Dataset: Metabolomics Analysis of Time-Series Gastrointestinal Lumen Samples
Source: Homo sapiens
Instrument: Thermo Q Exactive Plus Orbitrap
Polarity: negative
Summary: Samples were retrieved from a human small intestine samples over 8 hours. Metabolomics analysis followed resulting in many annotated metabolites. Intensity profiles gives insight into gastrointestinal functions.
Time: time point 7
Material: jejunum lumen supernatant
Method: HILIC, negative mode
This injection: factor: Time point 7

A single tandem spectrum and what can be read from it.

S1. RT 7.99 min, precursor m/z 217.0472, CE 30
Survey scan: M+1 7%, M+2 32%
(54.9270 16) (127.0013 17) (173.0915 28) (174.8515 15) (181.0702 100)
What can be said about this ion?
[M+Cl]- of C6H14O6; a weak lead is Mannitol, OCC(O)C(O)C(O)C(O)CO or something close to it. This scan alone may not settle the call.
Annotated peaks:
181.0702: C6H13O6- (HCl lost)
Chance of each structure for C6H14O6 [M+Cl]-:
Mannitol, OCC(O)C(O)C(O)C(O)CO: 0.37
2-(hydroxymethyl)pentane-1,2,3,4,5-pentol, OCC(O)C(O)C(O)(CO)CO: 0.03
1-methoxypentane-1,2,3,4,5-pentol, COC(O)C(O)C(O)C(O)CO: 0.03
2-(1,3-dihydroxypropan-2-ylperoxy)propane-1,3-diol, OCC(CO)OOC(CO)CO: 0.03
1-(2,3-dihydroxypropoxy)propane-1,2,3-triol, OCC(O)COC(O)C(O)CO: 0.03
none of these: 0.51
